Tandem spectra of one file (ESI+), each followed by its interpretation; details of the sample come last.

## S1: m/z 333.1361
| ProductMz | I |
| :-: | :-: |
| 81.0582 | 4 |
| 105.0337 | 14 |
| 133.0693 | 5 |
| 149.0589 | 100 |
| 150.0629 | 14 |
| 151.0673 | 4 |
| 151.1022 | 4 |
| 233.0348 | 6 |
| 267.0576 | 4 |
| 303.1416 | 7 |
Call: Tentative formulas, best first: C17H22N2O3P+ (54% of fragment height). Elutes at 2.0 min.

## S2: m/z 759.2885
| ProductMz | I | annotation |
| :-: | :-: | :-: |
| 221.1166 | 7 | C13H17O3+ |
| 297.1242 | 64 | C17H17N2O3+ |
| 298.1263 | 13 |  |
| 299.1445 | 6 | C10H23N2O8+ |
| 524.2361 | 7 |  |
| 583.2545 | 100 | C33H35N4O6+ |
| 584.2600 | 37 |  |
| 585.2655 | 15 |  |
| 757.2714 | 10 |  |
| 759.2860 | 62 | C39H43N4O12+ (precursor) |
Call: Ion C39H43N4O12+, likely [M+H]+ of C39H42N4O12; structure open. Class: Tetrapyrroles and derivatives. Elutes at 4.1 min.

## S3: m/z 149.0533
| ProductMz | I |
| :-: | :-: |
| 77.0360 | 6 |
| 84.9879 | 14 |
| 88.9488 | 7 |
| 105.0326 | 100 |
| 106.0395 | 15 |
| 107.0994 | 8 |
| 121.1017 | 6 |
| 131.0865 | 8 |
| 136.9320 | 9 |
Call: Unassigned. Elutes at 4.4 min.

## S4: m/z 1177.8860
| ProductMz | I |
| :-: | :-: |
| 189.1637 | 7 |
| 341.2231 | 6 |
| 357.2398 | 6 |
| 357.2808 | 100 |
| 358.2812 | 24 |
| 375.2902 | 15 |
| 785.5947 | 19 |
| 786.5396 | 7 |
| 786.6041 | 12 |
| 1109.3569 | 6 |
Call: Ion formula probably C71H122N2O9P+. Elutes at 5.2 min.

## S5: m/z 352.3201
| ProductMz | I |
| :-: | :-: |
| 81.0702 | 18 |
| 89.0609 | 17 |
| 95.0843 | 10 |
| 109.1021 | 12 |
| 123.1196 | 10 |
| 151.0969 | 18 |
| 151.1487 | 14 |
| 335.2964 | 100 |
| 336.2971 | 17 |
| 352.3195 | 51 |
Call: Ion formula probably C22H42NO2+. Elutes at 6.9 min.

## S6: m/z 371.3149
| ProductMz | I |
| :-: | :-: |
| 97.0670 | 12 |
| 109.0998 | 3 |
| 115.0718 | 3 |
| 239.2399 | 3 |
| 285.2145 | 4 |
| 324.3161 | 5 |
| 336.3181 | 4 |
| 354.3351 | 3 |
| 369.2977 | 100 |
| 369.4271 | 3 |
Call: Tentative formulas, best first: C22H43O4+ (32% of fragment height). Top candidate: [M+H]+ of C22H42O4. Elutes at 7.0 min.

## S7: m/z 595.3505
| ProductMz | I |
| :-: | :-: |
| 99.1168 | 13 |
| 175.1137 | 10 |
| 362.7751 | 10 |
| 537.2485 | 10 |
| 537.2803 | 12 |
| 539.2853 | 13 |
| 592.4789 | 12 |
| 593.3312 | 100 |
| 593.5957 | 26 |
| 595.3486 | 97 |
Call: Neutral losses: C4H8 to 539.2853. Small ions: 99.1168 C7H15+. Elutes at 7.9 min.

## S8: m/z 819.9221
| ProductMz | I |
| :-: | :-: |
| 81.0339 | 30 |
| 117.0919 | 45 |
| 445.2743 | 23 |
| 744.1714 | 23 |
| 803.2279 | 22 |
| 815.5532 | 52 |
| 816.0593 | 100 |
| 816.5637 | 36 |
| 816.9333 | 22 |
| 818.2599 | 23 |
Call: Small ions: 81.0339 C5H5O+. Elutes at 10.7 min.

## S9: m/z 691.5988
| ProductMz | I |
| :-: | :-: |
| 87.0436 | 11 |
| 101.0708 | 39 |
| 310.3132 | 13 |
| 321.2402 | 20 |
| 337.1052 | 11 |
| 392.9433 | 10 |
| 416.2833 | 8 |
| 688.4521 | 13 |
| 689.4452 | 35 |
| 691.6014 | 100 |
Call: Small ions: 101.0708 C4H9N2O+, 87.0436 C4H7O2+. Elutes at 10.8 min.

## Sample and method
Organism or sample type: Homo sapiens
Mass spectrometer: maXis
Run details: material: feces
Title: Danone fermentation study
MassIVE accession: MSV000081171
